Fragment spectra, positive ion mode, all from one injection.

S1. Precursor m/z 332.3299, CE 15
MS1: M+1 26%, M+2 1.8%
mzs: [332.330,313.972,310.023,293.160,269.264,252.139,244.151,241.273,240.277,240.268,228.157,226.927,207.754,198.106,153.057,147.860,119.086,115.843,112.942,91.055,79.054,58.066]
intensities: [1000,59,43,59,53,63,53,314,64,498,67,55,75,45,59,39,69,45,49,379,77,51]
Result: Tentatively Benzyl-dimethyl-tetradecylammonium, CCCCCCCCCCCCCC[N+](C)(C)Cc1ccccc1 or a related isomer (C23H42N, [M]+). Likely class: Benzene and substituted derivatives. Observed at 1882 s.
Candidates for C23H42N [M]+, with the chance of each: 62% Benzyl-dimethyl-tetradecylammonium, CCCCCCCCCCCCCC[N+](C)(C)Cc1ccccc1 | 38% none of these
Peaks: 58.066 C3H8N+ | 79.054 C6H7+ | 91.055 C7H7+ | 119.086 C9H11+ | 240.268 C16H34N+ (C7H8 lost) | 332.330 C23H42N+ precursor

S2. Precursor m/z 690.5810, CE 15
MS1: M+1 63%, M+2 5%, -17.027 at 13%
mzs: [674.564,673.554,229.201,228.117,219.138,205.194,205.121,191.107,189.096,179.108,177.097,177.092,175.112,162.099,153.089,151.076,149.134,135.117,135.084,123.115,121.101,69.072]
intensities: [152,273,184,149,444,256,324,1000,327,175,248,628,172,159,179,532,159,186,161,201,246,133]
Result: Mass differences fit NH3 to 673.554. By mass alone: 135.117 C10H15+, 121.101 C9H13+. Observed at 1886 s.

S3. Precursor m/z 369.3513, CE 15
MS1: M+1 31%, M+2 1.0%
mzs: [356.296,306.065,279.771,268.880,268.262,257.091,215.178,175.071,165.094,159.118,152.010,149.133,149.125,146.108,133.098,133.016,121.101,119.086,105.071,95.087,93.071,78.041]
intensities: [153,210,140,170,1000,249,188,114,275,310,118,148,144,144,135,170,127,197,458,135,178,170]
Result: By mass alone: 149.133 C11H17+, 95.087 C7H11+, 93.071 C7H9+. Observed at 1888 s.

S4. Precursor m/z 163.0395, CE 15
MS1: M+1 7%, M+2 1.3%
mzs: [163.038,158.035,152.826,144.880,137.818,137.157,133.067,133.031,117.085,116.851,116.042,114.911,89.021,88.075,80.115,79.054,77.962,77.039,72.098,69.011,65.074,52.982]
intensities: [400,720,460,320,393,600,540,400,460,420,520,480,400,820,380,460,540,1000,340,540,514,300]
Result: Tentative composition C9H7O3+. This scan alone may not settle the call. Some main peaks are unassigned, so the spectrum may be mixed. Observed at 1891 s.

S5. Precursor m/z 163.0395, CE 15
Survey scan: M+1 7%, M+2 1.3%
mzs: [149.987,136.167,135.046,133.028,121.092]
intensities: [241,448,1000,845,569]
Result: Tentative composition C9H7O3+. This scan alone may not settle the call. Observed at 1891 s.

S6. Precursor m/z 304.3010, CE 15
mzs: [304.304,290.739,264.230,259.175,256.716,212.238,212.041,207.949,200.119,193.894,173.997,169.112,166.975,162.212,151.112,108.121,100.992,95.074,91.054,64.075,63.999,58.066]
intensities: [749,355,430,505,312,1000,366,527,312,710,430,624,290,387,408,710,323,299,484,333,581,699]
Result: By mass alone: 58.066 C3H8N+. Observed at 1891 s.

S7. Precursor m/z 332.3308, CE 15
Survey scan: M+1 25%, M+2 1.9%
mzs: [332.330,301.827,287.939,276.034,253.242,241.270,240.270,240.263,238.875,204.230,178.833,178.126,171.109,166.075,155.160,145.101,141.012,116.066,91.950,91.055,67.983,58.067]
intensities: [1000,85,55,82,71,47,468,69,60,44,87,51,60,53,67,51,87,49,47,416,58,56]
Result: Tentatively Benzyl-dimethyl-tetradecylammonium, CCCCCCCCCCCCCC[N+](C)(C)Cc1ccccc1 or a related isomer (C23H42N, [M]+). Observed at 1892 s.

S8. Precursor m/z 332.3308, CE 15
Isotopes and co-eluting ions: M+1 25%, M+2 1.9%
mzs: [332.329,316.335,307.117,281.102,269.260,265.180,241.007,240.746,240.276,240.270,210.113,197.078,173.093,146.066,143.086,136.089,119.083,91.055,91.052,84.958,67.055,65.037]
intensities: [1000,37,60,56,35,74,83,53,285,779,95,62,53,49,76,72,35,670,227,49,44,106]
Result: Tentatively Benzyl-dimethyl-tetradecylammonium, CCCCCCCCCCCCCC[N+](C)(C)Cc1ccccc1 or a related isomer (C23H42N, [M]+). This scan alone may not settle the call. Observed at 1892 s.
Candidates, with the chance of each: 58% Benzyl-dimethyl-tetradecylammonium, CCCCCCCCCCCCCC[N+](C)(C)Cc1ccccc1 as [M]+ | 5% N-benzylhexadecan-1-amine, CCCCCCCCCCCCCCCCNCc1ccccc1 as [M+H]+ | 4% Piptamine(antibiotic), CCCCCCCCCCCCCCCN(C)Cc1ccccc1 as [M+H]+ | 33% none of these
Peaks: 65.037 C5H5+ | 67.055 C5H7+ | 91.052 C7H7+ | 91.055 C7H7+ | 240.270 C16H34N+ (C7H8 lost) | 332.329 C23H42N+ precursor

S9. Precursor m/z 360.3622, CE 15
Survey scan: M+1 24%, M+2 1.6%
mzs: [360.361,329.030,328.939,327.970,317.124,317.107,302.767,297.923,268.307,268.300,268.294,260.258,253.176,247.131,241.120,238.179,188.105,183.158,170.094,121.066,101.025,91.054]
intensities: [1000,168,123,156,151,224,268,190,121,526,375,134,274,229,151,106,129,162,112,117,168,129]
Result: Tentative composition C25H46N+. Some main peaks are unassigned, so the spectrum may be mixed. Observed at 1895 s.

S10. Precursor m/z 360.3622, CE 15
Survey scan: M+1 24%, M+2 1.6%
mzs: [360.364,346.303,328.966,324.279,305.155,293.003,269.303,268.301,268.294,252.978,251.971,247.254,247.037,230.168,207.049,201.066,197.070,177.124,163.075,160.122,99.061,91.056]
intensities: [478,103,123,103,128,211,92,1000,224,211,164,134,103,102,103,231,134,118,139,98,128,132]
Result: Tentative composition C25H46N+. Some main peaks are unassigned, so the spectrum may be mixed. Observed at 1896 s.

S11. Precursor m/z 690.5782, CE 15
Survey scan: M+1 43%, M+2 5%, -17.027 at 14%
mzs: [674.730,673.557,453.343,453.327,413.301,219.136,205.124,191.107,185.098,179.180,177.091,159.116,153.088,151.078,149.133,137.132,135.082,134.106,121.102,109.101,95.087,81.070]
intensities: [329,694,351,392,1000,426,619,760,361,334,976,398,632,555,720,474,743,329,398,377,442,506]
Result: By mass alone: 149.133 C11H17+, 121.102 C9H13+. Observed at 1896 s.

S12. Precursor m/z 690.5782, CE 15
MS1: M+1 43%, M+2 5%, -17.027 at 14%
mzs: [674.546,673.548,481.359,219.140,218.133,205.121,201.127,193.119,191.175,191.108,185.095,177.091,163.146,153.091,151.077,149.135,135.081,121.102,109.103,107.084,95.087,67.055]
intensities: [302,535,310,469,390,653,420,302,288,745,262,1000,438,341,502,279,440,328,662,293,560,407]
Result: Mass differences fit NH3 to 673.548. By mass alone: 121.102 C9H13+, 95.087 C7H11+, 67.055 C5H7+. Observed at 1897 s.

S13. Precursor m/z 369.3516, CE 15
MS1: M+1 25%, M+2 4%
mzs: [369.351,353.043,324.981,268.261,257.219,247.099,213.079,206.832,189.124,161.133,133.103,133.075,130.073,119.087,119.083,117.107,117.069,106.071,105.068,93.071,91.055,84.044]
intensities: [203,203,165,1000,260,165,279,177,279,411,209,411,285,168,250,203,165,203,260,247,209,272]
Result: Tentative composition C27H45+. The call may need more than this one scan. Some main peaks are unassigned, so the spectrum may be mixed. Observed at 1898 s.

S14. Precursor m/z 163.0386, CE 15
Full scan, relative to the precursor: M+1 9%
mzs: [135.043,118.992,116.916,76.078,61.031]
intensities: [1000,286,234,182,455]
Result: Tentative composition C9H7O3+. Observed at 1901 s.

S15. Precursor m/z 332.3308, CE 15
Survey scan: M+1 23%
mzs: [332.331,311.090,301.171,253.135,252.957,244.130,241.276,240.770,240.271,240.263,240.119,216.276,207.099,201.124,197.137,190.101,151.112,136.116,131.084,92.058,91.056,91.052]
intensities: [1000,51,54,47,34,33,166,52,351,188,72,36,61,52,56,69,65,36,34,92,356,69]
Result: Tentative composition C23H42N+. This scan alone may not settle the call. Observed at 1903 s.

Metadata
Instrument: Waters SYNAPT G2-S
